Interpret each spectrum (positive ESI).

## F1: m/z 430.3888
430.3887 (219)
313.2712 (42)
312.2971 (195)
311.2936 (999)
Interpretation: [M]+ of C25H52NO4; a weak lead is bis(2-hydroxyethyl)-methyl-(2-octadecanoyloxyethyl)azanium, CCCCCCCCCCCCCCCCCC(=O)OCC[N+](C)(CCO)CCO or something close to it. (p = 0.60). tR 12.5 min.
Assigned peaks: 430.3887 C25H52NO4+ precursor; 313.2712 C19H37O3+; 311.2936 C20H39O2+
Ranked candidates: bis(2-hydroxyethyl)-methyl-(2-octadecanoyloxyethyl)azanium, CCCCCCCCCCCCCCCCCC(=O)OCC[N+](C)(CCO)CCO as [M]+, p=60%; 2-(2-prop-2-enoxyethoxy)ethyl octadecanoate, C=CCOCCOCCOC(=O)CCCCCCCCCCCCCCCCC as [M+NH4]+, p=4%; 2-[2-[2-(methylamino)ethoxy]ethoxy]ethyl octadecanoate, CCCCCCCCCCCCCCCCCC(=O)OCCOCCOCCNC as [M+H]+, p=3%; something else, p=33%

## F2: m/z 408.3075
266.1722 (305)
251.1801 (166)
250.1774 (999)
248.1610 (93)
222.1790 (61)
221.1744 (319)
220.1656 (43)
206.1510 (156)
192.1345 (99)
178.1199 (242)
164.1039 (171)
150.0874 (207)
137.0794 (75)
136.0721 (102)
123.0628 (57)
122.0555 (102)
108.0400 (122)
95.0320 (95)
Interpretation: Ranked ion formulas (unconfirmed): C24H42NO4+ 0.62. If C24H42NO4+: fragments: 266.1722 C15H24NO3+, 250.1774 C15H24NO2+, 248.1610 C15H22NO2+, 221.1744 C11H25O4+, 220.1656 C14H22NO+, 206.1510 C13H20NO+, 178.1199 C11H16NO+, 164.1039 C10H14NO+, 137.0794 C5H13O4+, 123.0628 C4H11O4+, 95.0320 C2H7O4+. tR 12.9 min.

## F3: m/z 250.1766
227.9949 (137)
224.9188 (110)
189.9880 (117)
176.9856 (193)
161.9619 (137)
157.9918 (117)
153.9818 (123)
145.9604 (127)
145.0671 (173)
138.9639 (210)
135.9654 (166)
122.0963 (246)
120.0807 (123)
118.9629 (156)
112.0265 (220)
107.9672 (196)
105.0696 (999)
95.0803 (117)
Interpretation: Tentative composition C15H24NO2+. Another ion of the same compound would help confirm this. Much of the strong signal is not assigned to this ion. tR 12.9 min.

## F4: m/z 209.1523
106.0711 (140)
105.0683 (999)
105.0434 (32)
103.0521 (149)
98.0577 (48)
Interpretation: Likely (2-(1-Propoxyethoxy)ethyl)benzene, CCCOC(C)OCCc1ccccc1 (C13H20O2, [M+H]+). Likely class: Benzene and substituted derivatives. (p = 0.78). tR 12.9 min.
Assigned peaks: 105.0683 C8H9+; 103.0521 C8H7+
Ranked candidates for C13H20O2 [M+H]+: (2-(1-Propoxyethoxy)ethyl)benzene, CCCOC(C)OCCc1ccccc1, p=78%; something else, p=22%

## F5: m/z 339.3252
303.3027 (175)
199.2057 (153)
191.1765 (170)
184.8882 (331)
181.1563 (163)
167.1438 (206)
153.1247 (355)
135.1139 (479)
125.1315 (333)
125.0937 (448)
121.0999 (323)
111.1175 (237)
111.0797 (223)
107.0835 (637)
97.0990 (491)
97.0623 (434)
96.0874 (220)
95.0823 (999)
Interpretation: The ion is C22H43O2+. (p = 1.00). tR 13.0 min.
Assigned peaks: 303.3027 C22H39+ (loss of 2 H2O); 199.2057 C13H27O+; 181.1563 C12H21O+; 153.1247 C10H17O+; 135.1139 C10H15+; 125.1315 C9H17+; 125.0937 C8H13O+; 121.0999 C9H13+; 111.1175 C8H15+; 111.0797 C7H11O+; 107.0835 C8H11+; 97.0990 C7H13+; 97.0623 C6H9O+

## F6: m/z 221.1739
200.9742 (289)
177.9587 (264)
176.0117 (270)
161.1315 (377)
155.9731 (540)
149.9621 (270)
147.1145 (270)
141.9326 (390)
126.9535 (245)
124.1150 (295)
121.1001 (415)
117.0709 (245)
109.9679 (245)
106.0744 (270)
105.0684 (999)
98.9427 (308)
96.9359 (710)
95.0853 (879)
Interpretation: Fragments with one fitting formula: 161.1315 C12H17+. tR 13.0 min.

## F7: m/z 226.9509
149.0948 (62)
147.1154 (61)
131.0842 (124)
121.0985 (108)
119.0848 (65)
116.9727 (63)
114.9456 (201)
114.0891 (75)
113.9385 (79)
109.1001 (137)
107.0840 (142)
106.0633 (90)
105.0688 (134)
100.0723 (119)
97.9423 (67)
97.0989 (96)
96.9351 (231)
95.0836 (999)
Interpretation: Unknown. tR 13.1 min.

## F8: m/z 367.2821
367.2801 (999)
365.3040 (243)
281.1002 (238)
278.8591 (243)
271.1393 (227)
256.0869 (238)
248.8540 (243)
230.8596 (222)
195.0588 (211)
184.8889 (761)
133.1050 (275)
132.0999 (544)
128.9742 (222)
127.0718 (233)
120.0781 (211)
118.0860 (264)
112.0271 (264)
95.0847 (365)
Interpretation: Fragments with one fitting formula: 118.0860 C5H12NO2+. tR 13.1 min.

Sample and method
Sample origin: Xenorhabdus
Instrument: impact
Preparation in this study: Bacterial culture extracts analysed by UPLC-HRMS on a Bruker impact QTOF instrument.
Dataset: Xenorhabdus Photorhabdus GoetheUni
Tags: Xenorhabdus, Photorhabus
